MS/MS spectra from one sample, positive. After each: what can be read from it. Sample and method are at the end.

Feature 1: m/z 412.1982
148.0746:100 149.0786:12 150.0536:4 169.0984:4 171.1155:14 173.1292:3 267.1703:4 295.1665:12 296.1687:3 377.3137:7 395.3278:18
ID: No confident match or formula. tR 8.7 min.

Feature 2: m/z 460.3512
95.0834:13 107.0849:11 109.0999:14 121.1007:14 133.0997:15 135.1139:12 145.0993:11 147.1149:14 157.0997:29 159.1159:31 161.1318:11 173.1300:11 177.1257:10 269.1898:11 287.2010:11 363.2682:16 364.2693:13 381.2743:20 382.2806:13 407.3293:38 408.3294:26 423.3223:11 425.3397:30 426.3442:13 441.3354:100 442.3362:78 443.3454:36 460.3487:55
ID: Neutral losses: H2O to 442.3362. tR 8.7 min.

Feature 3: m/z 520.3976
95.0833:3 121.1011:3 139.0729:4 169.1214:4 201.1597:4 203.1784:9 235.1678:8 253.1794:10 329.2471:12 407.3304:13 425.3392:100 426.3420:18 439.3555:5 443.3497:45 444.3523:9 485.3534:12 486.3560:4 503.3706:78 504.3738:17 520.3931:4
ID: Tentative composition C31H54NO5+. Estimated probability 0.80. tR 8.6 min.
Fragment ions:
203.1784 = C15H23+
235.1678 = C15H23O2+
253.1794 = C15H25O3+
329.2471 = C22H33O2+ (loss of C9H21NO3)
407.3304 = C29H43O+ (loss of C2H11NO4)
425.3392 = C29H45O2+ (loss of C2H9NO3)
439.3555 = C30H47O2+ (loss of CH7NO3)
443.3497 = C29H47O3+ (loss of C2H7NO2)
503.3706 = C31H51O5+ (loss of NH3)
520.3931 = C31H54NO5+ (precursor)

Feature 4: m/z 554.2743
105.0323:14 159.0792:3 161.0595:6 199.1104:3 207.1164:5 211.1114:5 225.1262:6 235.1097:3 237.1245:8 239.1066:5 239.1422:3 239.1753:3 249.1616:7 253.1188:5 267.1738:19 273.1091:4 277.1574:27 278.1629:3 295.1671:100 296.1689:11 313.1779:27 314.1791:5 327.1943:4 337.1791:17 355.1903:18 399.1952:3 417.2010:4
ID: C31H40NO8+; most likely C31H36O8 as [M+NH4]+. No structure assigned. Likely class: Prenol lipids. Estimated probability 0.82. tR 8.5 min.
Fragment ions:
105.0323 = C7H5O+
161.0595 = C10H9O2+
207.1164 = C16H15+
211.1114 = C15H15O+
225.1262 = C16H17O+
237.1245 = C17H17O+
239.1066 = C16H15O2+
249.1616 = C19H21+
253.1188 = C17H17O2+
267.1738 = C19H23O+
277.1574 = C20H21O+
295.1671 = C20H23O2+
313.1779 = C20H25O3+
327.1943 = C21H27O3+
337.1791 = C22H25O3+
355.1903 = C22H27O4+ (loss of C9H13NO4)
417.2010 = C27H29O4+ (loss of C4H11NO4)

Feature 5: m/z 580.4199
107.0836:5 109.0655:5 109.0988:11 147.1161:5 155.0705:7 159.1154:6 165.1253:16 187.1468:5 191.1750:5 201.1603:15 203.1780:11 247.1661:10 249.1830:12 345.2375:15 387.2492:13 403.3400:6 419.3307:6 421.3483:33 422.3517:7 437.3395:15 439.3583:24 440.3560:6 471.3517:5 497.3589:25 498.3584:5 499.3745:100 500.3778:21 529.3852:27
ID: Tentative composition C33H58NO7+. Estimated probability 0.59. tR 8.8 min.
Fragment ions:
107.0836 = C8H11+
109.0655 = C7H9O+
147.1161 = C11H15+
155.0705 = C8H11O3+
159.1154 = C12H15+
165.1253 = C11H17O+
187.1468 = C14H19+
203.1780 = C15H23+
247.1661 = C16H23O2+
249.1830 = C16H25O2+
403.3400 = C23H47O5+ (loss of C10H11NO2)
419.3307 = C30H43O+ (loss of C3H15NO6)
437.3395 = C30H45O2+ (loss of C3H13NO5)
439.3583 = C30H47O2+ (loss of C3H11NO5)
497.3589 = C32H49O4+ (loss of CH9NO3)
498.3584 = C31H48NO4+ (loss of C2H10O3)
499.3745 = C32H51O4+ (loss of CH7NO3)

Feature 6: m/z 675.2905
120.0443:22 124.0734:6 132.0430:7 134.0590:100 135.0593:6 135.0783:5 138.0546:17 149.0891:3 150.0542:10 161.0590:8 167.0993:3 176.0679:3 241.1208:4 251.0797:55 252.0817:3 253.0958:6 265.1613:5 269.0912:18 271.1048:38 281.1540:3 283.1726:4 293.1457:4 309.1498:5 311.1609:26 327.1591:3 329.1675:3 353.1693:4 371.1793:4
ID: Unassigned. tR 8.6 min.

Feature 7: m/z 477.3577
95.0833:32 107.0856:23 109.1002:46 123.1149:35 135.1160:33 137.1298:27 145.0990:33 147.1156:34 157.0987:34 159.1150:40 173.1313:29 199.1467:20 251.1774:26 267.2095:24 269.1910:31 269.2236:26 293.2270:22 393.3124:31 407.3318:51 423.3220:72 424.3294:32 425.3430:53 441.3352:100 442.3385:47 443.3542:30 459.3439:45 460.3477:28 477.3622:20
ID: Tentative composition C29H49O5+. Estimated probability 0.81. tR 8.6 min.
Fragment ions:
107.0856 = C8H11+
109.1002 = C8H13+
123.1149 = C9H15+
135.1160 = C10H15+
145.0990 = C11H13+
147.1156 = C11H15+
159.1150 = C12H15+
173.1313 = C13H17+
199.1467 = C15H19+
251.1774 = C19H23+
269.2236 = C20H29+
393.3124 = C28H41O+ (loss of CH8O4)
423.3220 = C29H43O2+ (loss of 3 H2O)
441.3352 = C29H45O3+ (loss of 2 H2O)
459.3439 = C29H47O4+ (loss of H2O)
477.3622 = C29H49O5+ (precursor)

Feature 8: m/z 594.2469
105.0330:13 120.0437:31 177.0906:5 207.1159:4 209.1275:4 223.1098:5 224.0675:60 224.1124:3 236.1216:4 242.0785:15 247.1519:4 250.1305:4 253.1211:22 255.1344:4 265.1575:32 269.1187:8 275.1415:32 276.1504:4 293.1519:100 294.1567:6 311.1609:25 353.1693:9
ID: Formula candidates: C36H36NO7+ (96% of fragment height). tR 8.7 min.

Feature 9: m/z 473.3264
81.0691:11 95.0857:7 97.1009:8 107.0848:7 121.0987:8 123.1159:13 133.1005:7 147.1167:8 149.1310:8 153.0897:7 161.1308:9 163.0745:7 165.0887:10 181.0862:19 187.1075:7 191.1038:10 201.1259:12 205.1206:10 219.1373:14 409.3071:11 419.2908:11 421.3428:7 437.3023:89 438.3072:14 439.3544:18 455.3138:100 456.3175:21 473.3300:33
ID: Tentative composition C29H45O5+. Estimated probability 0.81. tR 8.8 min.
Fragment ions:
81.0691 = C6H9+
95.0857 = C7H11+
97.1009 = C7H13+
107.0848 = C8H11+
123.1159 = C9H15+
147.1167 = C11H15+
153.0897 = C9H13O2+
163.0745 = C10H11O2+
165.0887 = C10H13O2+
181.0862 = C10H13O3+
201.1259 = C14H17O+
205.1206 = C13H17O2+
219.1373 = C14H19O2+
409.3071 = C28H41O2+ (loss of CH2O2 + H2O)
419.2908 = C29H39O2+ (loss of 3 H2O)
437.3023 = C29H41O3+ (loss of 2 H2O)
455.3138 = C29H43O4+ (loss of H2O)
473.3300 = C29H45O5+ (precursor)

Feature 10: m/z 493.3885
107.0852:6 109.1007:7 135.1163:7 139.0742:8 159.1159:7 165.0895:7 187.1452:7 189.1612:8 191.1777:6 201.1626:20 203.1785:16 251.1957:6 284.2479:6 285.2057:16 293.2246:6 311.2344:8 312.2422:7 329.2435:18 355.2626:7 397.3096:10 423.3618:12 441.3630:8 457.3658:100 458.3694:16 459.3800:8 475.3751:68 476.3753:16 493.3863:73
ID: Tentative composition C30H53O5+. Estimated probability 0.64. tR 8.6 min.
Fragment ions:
107.0852 = C8H11+
109.1007 = C8H13+
135.1163 = C10H15+
139.0742 = C8H11O2+
159.1159 = C12H15+
165.0895 = C10H13O2+
189.1612 = C14H21+
191.1777 = C14H23+
201.1626 = C15H21+
203.1785 = C15H23+
285.2057 = C16H29O4+
397.3096 = C27H41O2+ (loss of C3H12O3)
457.3658 = C30H49O3+ (loss of 2 H2O)
475.3751 = C30H51O4+ (loss of H2O)
493.3863 = C30H53O5+ (precursor)

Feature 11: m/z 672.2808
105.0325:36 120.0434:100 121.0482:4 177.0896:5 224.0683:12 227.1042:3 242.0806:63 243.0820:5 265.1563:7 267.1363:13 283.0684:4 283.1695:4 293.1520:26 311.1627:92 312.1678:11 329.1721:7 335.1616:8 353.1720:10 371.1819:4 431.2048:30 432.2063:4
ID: Formula candidates: C38H42NO10+ (100% of fragment height). tR 8.6 min.

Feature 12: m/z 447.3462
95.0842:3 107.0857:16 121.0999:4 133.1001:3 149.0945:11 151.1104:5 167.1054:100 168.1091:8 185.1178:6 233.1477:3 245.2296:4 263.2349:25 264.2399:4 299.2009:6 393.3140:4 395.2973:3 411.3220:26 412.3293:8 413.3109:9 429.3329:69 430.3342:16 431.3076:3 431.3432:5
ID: Tentative composition C28H47O4+. Estimated probability 0.90. tR 8.8 min.
Fragment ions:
107.0857 = C8H11+
149.0945 = C10H13O+
151.1104 = C10H15O+
167.1054 = C10H15O2+
185.1178 = C10H17O3+
263.2349 = C18H31O+ (loss of C10H16O3)
393.3140 = C28H41O+ (loss of 3 H2O)
411.3220 = C28H43O2+ (loss of 2 H2O)
429.3329 = C28H45O3+ (loss of H2O)

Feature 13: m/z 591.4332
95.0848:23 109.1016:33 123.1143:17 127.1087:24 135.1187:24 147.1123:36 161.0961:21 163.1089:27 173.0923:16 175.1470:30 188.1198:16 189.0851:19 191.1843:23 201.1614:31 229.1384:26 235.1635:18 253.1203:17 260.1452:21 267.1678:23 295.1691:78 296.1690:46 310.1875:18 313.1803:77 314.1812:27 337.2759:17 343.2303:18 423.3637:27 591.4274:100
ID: By mass alone: 109.1016 C8H13+. tR 8.8 min.

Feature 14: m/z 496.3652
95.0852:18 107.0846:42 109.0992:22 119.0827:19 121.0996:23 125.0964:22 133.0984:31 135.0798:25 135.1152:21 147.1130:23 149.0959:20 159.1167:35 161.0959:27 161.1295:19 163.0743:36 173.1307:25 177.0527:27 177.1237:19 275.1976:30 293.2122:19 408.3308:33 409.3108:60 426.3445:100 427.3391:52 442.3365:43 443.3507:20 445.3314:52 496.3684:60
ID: Neutral losses: 3 H2O to 442.3365. tR 8.7 min.

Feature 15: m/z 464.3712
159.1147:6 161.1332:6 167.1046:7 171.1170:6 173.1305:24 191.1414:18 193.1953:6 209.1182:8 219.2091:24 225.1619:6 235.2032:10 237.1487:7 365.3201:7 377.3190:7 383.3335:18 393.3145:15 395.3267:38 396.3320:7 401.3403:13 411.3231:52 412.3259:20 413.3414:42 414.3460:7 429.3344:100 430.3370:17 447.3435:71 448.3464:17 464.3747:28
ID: Tentative composition C28H50NO4+. Estimated probability 0.67. tR 8.9 min.
Fragment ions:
159.1147 = C12H15+
167.1046 = C10H15O2+
171.1170 = C13H15+
173.1305 = C13H17+
191.1414 = C13H19O+
193.1953 = C14H25+
209.1182 = C12H17O3+
219.2091 = C16H27+
225.1619 = C17H21+
235.2032 = C16H27O+
237.1487 = C14H21O3+
365.3201 = C27H41+ (loss of CH9NO4)
383.3335 = C27H43O+ (loss of CH7NO3)
393.3145 = C28H41O+ (loss of H9NO3)
401.3403 = C27H45O2+ (loss of CH5NO2)
411.3231 = C28H43O2+ (loss of 2 H2O + NH3)
429.3344 = C28H45O3+ (loss of H2O + NH3)
447.3435 = C28H47O4+ (loss of NH3)
464.3747 = C28H50NO4+ (precursor)

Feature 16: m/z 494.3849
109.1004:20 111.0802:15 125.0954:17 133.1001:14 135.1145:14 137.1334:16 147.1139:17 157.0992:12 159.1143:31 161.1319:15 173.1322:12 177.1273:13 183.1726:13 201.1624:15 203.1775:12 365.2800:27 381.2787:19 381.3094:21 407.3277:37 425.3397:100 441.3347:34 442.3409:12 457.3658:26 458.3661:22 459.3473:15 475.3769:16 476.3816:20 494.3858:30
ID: Tentative composition C29H52NO5+. Estimated probability 0.57. tR 8.6 min.
Fragment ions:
109.1004 = C8H13+
111.0802 = C7H11O+
125.0954 = C8H13O+
137.1334 = C10H17+
157.0992 = C12H13+
173.1322 = C13H17+
177.1273 = C12H17O+
183.1726 = C12H23O+
201.1624 = C15H21+
203.1775 = C15H23+
365.2800 = C26H37O+ (loss of C3H15NO4)
381.2787 = C26H37O2+ (loss of C3H15NO3)
441.3347 = C29H45O3+ (loss of 2 H2O + NH3)
458.3661 = C29H48NO3+ (loss of 2 H2O)
459.3473 = C29H47O4+ (loss of H2O + NH3)
494.3858 = C29H52NO5+ (precursor)

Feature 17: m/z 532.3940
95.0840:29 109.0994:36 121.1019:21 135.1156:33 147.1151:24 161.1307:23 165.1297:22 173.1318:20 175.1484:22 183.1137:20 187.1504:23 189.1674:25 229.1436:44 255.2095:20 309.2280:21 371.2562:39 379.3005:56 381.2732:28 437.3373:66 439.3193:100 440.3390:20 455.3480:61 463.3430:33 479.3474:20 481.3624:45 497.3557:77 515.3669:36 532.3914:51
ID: Neutral losses: NH3 to 515.3669, H2O + NH3 to 497.3557. Formula candidates: C31H54N3O2S+ (96% of fragment height). tR 8.5 min.

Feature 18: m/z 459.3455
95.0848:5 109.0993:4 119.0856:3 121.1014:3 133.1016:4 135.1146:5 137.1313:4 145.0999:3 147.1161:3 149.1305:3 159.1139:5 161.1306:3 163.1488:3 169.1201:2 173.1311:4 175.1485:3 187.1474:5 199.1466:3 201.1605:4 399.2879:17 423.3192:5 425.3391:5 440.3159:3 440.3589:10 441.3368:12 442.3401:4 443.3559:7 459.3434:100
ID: Tentative composition C29H47O4+. Estimated probability 0.86. tR 8.6 min.
Fragment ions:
95.0848 = C7H11+
109.0993 = C8H13+
119.0856 = C9H11+
137.1313 = C10H17+
145.0999 = C11H13+
147.1161 = C11H15+
163.1488 = C12H19+
169.1201 = C10H17O2+
173.1311 = C13H17+
175.1485 = C13H19+
187.1474 = C14H19+
199.1466 = C15H19+
399.2879 = C26H39O3+ (loss of C3H8O)
441.3368 = C29H45O3+ (loss of H2O)
459.3434 = C29H47O4+ (precursor)

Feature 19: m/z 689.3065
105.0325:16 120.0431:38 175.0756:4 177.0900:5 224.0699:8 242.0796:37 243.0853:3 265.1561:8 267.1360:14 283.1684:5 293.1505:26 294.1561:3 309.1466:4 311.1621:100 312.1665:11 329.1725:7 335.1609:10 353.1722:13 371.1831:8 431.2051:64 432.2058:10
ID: Unknown. tR 8.6 min.

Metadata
Organism or sample type: Euphorbia milii
MS platform: Maxis II q-TOF
Preparation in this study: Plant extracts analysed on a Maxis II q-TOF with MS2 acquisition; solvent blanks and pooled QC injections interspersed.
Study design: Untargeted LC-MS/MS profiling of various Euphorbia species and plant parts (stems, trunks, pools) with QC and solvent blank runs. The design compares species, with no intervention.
Data set: Various plant parts
